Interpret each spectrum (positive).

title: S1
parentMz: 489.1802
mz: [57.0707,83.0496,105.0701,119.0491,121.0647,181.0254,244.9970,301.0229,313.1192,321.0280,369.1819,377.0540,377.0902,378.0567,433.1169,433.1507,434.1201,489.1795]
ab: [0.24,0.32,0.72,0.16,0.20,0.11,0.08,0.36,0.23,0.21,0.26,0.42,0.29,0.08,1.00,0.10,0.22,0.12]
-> Low-mass fragments fit 121.0647 C8H9O+, 105.0701 C8H9+, 83.0496 C5H7O+. It comes off at 3.9 min. Energy setting: 30.

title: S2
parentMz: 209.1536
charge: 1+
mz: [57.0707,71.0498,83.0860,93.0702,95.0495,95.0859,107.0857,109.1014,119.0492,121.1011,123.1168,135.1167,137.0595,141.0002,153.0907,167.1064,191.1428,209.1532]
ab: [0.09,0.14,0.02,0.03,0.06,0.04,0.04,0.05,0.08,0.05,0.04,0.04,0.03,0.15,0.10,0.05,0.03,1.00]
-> Ion formula C13H21O2+; adduct and structure open. Confidence 0.99. It comes off at 4.0 min. Energy setting: 30.
Annotated peaks: m/z 57.0707 C4H9+ (loss of C9H12O2); m/z 71.0498 C4H7O+ (loss of C9H14O); m/z 83.0860 C6H11+ (loss of C7H10O2); m/z 93.0702 C7H9+ (loss of C6H12O2); m/z 95.0495 C6H7O+ (loss of C7H14O); m/z 95.0859 C7H11+ (loss of C6H10O2); m/z 107.0857 C8H11+ (loss of C5H10O2); m/z 109.1014 C8H13+ (loss of C5H8O2); m/z 121.1011 C9H13+ (loss of C4H8O2); m/z 135.1167 C10H15+ (loss of C3H6O2); m/z 137.0595 C8H9O2+ (loss of C5H12); m/z 153.0907 C9H13O2+ (loss of C4H8); m/z 167.1064 C10H15O2+ (loss of C3H6); m/z 191.1428 C13H19O+ (loss of H2O); m/z 209.1532 C13H21O2+ precursor

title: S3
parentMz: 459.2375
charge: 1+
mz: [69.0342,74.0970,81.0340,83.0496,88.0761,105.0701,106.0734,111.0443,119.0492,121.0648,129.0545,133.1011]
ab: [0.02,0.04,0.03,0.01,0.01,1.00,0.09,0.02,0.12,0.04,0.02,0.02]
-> Tentative composition C26H35O7+. Confidence 0.59. It comes off at 4.0 min. Energy setting: 30.
Annotated peaks: m/z 105.0701 C8H9+; m/z 119.0492 C8H7O+; m/z 121.0648 C8H9O+

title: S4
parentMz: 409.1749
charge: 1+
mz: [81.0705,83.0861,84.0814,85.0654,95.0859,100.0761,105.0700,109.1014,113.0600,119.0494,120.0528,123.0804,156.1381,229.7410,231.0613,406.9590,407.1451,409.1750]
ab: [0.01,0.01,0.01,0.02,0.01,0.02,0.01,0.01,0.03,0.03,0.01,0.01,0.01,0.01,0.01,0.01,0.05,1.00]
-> Low-mass fragments fit 123.0804 C8H11O+, 113.0600 C6H9O2+, 109.1014 C8H13+, 105.0700 C8H9+, 100.0761 C5H10NO+, 95.0859 C7H11+, 85.0654 C5H9O+, 84.0814 C5H10N+, 83.0861 C6H11+, 81.0705 C6H9+. It comes off at 4.0 min. Energy setting: 30.

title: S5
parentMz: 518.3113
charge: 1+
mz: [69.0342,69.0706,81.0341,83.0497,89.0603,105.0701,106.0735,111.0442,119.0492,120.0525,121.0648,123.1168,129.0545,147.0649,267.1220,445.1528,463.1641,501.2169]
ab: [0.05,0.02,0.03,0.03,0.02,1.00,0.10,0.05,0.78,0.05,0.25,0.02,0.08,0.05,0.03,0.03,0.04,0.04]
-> Tentative formulas, best first: C29H44NO7+, score 0.80. Assuming C29H44NO7+: peaks explained: 147.0649 C6H11O4+, 129.0545 C6H9O3+, 121.0648 C8H9O+, 119.0492 C8H7O+, 111.0442 C6H7O2+, 105.0701 C8H9+, 69.0342 C4H5O+. It comes off at 4.0 min. Energy setting: 30.

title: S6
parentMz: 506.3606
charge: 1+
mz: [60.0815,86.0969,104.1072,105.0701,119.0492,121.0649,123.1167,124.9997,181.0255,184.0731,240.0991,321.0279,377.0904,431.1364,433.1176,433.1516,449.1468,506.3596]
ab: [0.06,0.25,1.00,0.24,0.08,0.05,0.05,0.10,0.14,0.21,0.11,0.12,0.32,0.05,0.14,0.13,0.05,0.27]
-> Likely the lipid LPC O-18:2 (C26H52NO6P, [M+H]+). Confidence 0.77. It comes off at 4.0 min. Energy setting: 30.
Annotated peaks: m/z 60.0815 C3H10N+; m/z 86.0969 C5H12N+; m/z 104.1072 C5H14NO+; m/z 105.0701 C8H9+; m/z 119.0492 C8H7O+; m/z 121.0649 C8H9O+; m/z 124.9997 C2H6O4P+; m/z 181.0255 C5H10O5P+; m/z 184.0731 C5H15NO4P+; m/z 240.0991 C8H19NO5P+; m/z 506.3596 C26H53NO6P+ precursor

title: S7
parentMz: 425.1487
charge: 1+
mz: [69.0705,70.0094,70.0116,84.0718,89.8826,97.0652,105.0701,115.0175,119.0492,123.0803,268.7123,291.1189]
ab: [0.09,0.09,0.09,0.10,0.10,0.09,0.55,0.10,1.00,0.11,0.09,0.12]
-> Low-mass fragments fit 123.0803 C8H11O+, 105.0701 C8H9+, 97.0652 C6H9O+, 69.0705 C5H9+. It comes off at 4.0 min. Energy setting: 30.

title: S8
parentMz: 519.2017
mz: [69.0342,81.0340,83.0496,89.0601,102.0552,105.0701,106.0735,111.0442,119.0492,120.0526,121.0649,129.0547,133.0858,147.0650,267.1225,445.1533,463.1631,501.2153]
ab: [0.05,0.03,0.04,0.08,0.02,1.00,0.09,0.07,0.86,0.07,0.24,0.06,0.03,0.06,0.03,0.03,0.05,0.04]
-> Low-mass fragments fit 129.0547 C6H9O3+, 121.0649 C8H9O+, 111.0442 C6H7O2+, 105.0701 C8H9+, 89.0601 C4H9O2+. Tentative formulas, best first: C29H28N4NaO4+, score 0.20. The spectrum may be mixed. It comes off at 4.0 min. Energy setting: 30.

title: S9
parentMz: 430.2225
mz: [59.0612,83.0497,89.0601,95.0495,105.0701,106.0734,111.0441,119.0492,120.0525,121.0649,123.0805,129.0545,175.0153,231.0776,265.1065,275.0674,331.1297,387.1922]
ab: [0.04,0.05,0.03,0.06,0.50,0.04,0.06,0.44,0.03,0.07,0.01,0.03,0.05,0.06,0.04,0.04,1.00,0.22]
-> Low-mass fragments fit 121.0649 C8H9O+, 111.0441 C6H7O2+, 105.0701 C8H9+, 95.0495 C6H7O+, 83.0497 C5H7O+. It comes off at 4.0 min. Energy setting: 30.

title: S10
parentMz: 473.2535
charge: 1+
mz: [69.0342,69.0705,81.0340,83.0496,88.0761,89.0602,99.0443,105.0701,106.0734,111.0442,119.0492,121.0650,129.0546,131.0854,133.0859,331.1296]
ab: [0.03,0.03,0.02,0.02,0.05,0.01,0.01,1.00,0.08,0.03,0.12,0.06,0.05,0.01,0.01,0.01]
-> Tentative composition C27H37O7+. Confidence 0.51. It comes off at 4.0 min. Energy setting: 30.
Annotated peaks: m/z 105.0701 C8H9+; m/z 119.0492 C8H7O+; m/z 121.0650 C8H9O+; m/z 129.0546 C6H9O3+

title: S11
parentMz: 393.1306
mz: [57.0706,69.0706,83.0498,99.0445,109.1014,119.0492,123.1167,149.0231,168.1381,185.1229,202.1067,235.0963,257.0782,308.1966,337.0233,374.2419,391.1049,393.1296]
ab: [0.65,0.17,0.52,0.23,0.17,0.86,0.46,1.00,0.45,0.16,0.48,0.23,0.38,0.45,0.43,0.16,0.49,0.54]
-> Tentative composition C21H22NaO6+. Confidence 0.68. It comes off at 4.0 min. Energy setting: 30.
Structure candidates for C21H22O6 [M+Na]+, most likely first: Planinin, COc1ccc(C2OCC3C(c4ccc5c(c4)OCO5)OCC23)cc1OC (10%); other (90%)
Annotated peaks: m/z 57.0706 C4H9+; m/z 69.0706 C5H9+; m/z 83.0498 C5H7O+; m/z 99.0445 C5H7O2+; m/z 109.1014 C8H13+; m/z 119.0492 C8H7O+; m/z 149.0231 C8H5O3+; m/z 235.0963 C13H15O4+ (loss of C8H7NaO2); m/z 257.0782 C13H14NaO4+ (loss of C8H8O2); m/z 393.1296 C21H22NaO6+ precursor

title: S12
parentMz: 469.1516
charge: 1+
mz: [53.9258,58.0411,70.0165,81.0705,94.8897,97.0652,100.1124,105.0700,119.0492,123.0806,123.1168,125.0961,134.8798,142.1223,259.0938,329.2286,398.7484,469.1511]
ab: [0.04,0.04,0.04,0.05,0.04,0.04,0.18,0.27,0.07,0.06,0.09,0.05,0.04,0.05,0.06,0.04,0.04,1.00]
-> Low-mass fragments fit 125.0961 C8H13O+, 123.0806 C8H11O+, 105.0700 C8H9+, 100.1124 C6H14N+, 97.0652 C6H9O+, 81.0705 C6H9+. Tentative formulas, best first: C21H26N4NaO5S+, score 0.09. It comes off at 4.0 min. Energy setting: 30.

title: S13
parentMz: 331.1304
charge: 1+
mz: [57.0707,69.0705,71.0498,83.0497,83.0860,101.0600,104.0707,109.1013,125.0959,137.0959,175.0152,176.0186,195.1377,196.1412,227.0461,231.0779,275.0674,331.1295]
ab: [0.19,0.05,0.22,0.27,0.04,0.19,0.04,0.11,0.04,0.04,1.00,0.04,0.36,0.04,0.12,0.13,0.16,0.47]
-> Tentative composition C12H24N2NaO5S+. This spectrum alone may not be enough to confirm it. Confidence 0.54. It comes off at 4.0 min. Energy setting: 30.
Annotated peaks: m/z 57.0707 C4H9+; m/z 69.0705 C5H9+; m/z 71.0498 C4H7O+; m/z 83.0497 C5H7O+; m/z 101.0600 C5H9O2+; m/z 109.1013 C8H13+; m/z 227.0461 C7H12N2NaO3S+ (loss of C5H12O2); m/z 231.0779 C7H16N2NaO3S+ (loss of C5H8O2); m/z 275.0674 C8H16N2NaO5S+ (loss of C4H8); m/z 331.1295 C12H24N2NaO5S+ precursor

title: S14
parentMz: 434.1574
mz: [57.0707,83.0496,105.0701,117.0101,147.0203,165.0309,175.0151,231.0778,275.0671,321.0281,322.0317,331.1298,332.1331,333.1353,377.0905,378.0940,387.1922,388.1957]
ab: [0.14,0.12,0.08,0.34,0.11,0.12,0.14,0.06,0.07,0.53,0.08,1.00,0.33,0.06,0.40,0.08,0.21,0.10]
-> Low-mass fragments fit 105.0701 C8H9+, 83.0496 C5H7O+. It comes off at 4.0 min. Energy setting: 30.

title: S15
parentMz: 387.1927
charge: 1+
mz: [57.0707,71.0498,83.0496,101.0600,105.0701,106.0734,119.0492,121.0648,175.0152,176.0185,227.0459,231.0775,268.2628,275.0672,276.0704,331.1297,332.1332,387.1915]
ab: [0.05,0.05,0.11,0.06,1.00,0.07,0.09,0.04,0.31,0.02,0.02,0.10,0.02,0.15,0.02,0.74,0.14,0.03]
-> Low-mass fragments fit 105.0701 C8H9+, 101.0600 C5H9O2+, 83.0496 C5H7O+. It comes off at 4.0 min. Energy setting: 30.

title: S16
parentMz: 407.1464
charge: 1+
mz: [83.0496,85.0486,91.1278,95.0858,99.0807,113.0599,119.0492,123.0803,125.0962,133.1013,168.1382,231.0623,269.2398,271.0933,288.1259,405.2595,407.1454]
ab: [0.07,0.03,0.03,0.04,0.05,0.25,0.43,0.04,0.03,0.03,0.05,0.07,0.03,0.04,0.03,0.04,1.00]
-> Tentative composition C22H24NaO6+. Confidence 0.78. It comes off at 4.0 min. Energy setting: 30.
Structure candidates for C22H24O6 [M+Na]+, most likely first: COC1CC(OC(=O)c2ccc(C)cc2)C(COC(=O)c2ccc(C)cc2)O1 (24%); COC1CC(OC(=O)c2ccc(C)cc2)C(OC(=O)c2ccc(C)cc2)CO1 (7%); C=C(C)C(=O)OCCOc1cc(CCO)ccc1OC(=O)c1ccc(C)cc1 (6%); other (63%)
Annotated peaks: m/z 83.0496 C5H7O+; m/z 95.0858 C7H11+; m/z 99.0807 C6H11O+; m/z 113.0599 C6H9O2+; m/z 119.0492 C8H7O+; m/z 123.0803 C8H11O+; m/z 125.0962 C8H13O+; m/z 133.1013 C10H13+; m/z 231.0623 C11H12NaO4+ (loss of C11H12O2); m/z 407.1454 C22H24NaO6+ precursor

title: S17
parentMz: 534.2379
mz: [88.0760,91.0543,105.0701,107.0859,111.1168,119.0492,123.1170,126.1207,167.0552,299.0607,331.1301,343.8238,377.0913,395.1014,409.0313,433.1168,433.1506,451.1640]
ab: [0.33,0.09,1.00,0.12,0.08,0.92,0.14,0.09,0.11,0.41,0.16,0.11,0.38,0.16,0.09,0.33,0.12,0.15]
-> Low-mass fragments fit 111.1168 C8H15+, 107.0859 C8H11+, 105.0701 C8H9+, 91.0543 C7H7+, 88.0760 C4H10NO+. It comes off at 4.0 min. Energy setting: 30.

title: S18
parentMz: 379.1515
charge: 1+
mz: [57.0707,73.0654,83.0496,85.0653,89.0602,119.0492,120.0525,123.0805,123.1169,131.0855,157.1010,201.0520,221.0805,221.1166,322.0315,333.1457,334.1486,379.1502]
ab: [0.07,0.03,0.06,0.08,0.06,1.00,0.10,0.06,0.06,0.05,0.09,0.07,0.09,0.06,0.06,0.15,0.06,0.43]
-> Ion C21H24NaO5+, likely [M+Na]+ of C21H24O5; structure open. Likely class: Benzene and substituted derivatives. A better scan would help confirm this. Confidence 0.78. It comes off at 4.0 min. Energy setting: 30.
Annotated peaks: m/z 57.0707 C4H9+; m/z 83.0496 C5H7O+; m/z 85.0653 C5H9O+; m/z 119.0492 C8H7O+; m/z 123.0805 C8H11O+; m/z 131.0855 C10H11+; m/z 157.1010 C12H13+; m/z 201.0520 C10H10NaO3+ (loss of C11H14O2); m/z 221.0805 C12H13O4+ (loss of C9H11NaO); m/z 333.1457 C20H22NaO3+ (loss of CH2O2); m/z 379.1502 C21H24NaO5+ precursor

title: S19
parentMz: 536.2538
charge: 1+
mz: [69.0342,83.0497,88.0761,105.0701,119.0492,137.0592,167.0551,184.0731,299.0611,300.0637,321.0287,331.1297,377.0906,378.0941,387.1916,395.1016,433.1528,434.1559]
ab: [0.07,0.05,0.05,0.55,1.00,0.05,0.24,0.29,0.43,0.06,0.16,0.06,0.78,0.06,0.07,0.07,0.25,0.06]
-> Low-mass fragments fit 105.0701 C8H9+, 88.0761 C4H10NO+, 69.0342 C4H5O+. It comes off at 4.1 min. Energy setting: 30.

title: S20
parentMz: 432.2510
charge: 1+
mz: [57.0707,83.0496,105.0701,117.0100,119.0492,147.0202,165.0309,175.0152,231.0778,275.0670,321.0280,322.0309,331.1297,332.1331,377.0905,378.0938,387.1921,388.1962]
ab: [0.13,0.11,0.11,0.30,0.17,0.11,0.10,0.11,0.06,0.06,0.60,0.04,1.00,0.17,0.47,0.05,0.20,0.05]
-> Low-mass fragments fit 105.0701 C8H9+, 83.0496 C5H7O+. It comes off at 4.1 min. Energy setting: 30.

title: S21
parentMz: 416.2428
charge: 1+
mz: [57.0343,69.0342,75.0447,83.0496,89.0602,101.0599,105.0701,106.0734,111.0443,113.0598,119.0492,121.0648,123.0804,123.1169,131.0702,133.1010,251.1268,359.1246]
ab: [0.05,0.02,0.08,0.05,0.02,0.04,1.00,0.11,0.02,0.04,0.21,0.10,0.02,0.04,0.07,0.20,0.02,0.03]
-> Ion C24H34NO5+, likely [M+NH4]+ of C24H30O5; structure open. Confidence 0.88. It comes off at 4.1 min. Energy setting: 30.
Annotated peaks: m/z 57.0343 C3H5O+; m/z 75.0447 C3H7O2+; m/z 83.0496 C5H7O+; m/z 105.0701 C8H9+; m/z 113.0598 C6H9O2+; m/z 119.0492 C8H7O+; m/z 121.0648 C8H9O+; m/z 131.0702 C6H11O3+; m/z 133.1010 C10H13+

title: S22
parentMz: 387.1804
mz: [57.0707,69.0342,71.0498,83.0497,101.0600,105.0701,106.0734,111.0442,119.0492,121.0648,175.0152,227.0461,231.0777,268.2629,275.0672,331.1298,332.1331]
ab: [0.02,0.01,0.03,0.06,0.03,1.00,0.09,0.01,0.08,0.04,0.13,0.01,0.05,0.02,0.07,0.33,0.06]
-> [M+H]+ of C22H26O6; a weak lead is Cc1ccc(C2OC3COC(c4ccc(C)cc4)OC3C(C(O)CO)O2)cc1 or something close to it. Confidence 0.50. The spectrum may be mixed. It comes off at 4.1 min. Energy setting: 30.
Structure candidates for C22H26O6 [M+H]+, most likely first: Cc1ccc(C2OC3COC(c4ccc(C)cc4)OC3C(C(O)CO)O2)cc1 (31%); Cc1ccc(C2OCC(C(O)C(O)C3COC(c4ccc(C)cc4)O3)O2)cc1 (5%); other (64%)
Annotated peaks: m/z 83.0497 C5H7O+; m/z 105.0701 C8H9+; m/z 119.0492 C8H7O+

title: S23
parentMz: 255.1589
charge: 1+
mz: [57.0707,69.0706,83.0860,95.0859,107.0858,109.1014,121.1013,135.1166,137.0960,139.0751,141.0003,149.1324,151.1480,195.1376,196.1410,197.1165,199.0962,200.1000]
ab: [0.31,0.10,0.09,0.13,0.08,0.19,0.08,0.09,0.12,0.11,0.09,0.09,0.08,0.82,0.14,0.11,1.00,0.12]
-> Ion C14H23O4+, likely [M+H]+ of C14H22O4; structure open. Confidence 0.83. It comes off at 4.1 min. Energy setting: 30.
Annotated peaks: m/z 57.0707 C4H9+ (loss of C10H14O4); m/z 69.0706 C5H9+ (loss of C9H14O4); m/z 83.0860 C6H11+ (loss of C8H12O4); m/z 95.0859 C7H11+ (loss of C7H12O4); m/z 107.0858 C8H11+ (loss of C6H12O4); m/z 109.1014 C8H13+ (loss of C6H10O4); m/z 121.1013 C9H13+ (loss of C5H10O4); m/z 135.1166 C10H15+ (loss of C4H8O4); m/z 137.0960 C9H13O+ (loss of C5H10O3); m/z 139.0751 C8H11O2+ (loss of C6H12O2); m/z 149.1324 C11H17+ (loss of C3H6O4); m/z 151.1480 C11H19+ (loss of C3H4O4); m/z 195.1376 C12H19O2+ (loss of C2H4O2); m/z 199.0962 C10H15O4+ (loss of C4H8)

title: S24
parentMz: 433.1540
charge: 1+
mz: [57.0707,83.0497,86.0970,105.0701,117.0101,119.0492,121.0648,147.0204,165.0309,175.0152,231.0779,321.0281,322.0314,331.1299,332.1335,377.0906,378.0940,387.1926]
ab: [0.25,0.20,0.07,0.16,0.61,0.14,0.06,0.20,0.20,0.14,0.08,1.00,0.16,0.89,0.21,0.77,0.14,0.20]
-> Low-mass fragments fit 121.0648 C8H9O+, 105.0701 C8H9+, 86.0970 C5H12N+, 83.0497 C5H7O+. It comes off at 4.1 min. Energy setting: 30.

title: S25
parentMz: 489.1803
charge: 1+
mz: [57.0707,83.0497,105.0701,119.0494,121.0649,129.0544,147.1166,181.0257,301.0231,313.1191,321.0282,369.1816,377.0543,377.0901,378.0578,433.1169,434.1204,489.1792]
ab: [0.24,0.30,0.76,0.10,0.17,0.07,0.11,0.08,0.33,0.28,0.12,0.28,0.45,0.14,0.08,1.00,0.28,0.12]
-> Low-mass fragments fit 147.1166 C11H15+, 121.0649 C8H9O+, 105.0701 C8H9+, 83.0497 C5H7O+. It comes off at 4.1 min. Energy setting: 30.

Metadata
Organism: Cricetulus griseus
Instrument: Thermo Q Exactive Orbitrap
Extract: acidified chloroform/methanol (1:2)
Material: Golgi membrane from CHO cells
This injection: Golgi membrane sample; chromatography: Reversed phase; ACQUITY BEH C8 column (2.1 × 100 mm, 1.7 µm)
Study: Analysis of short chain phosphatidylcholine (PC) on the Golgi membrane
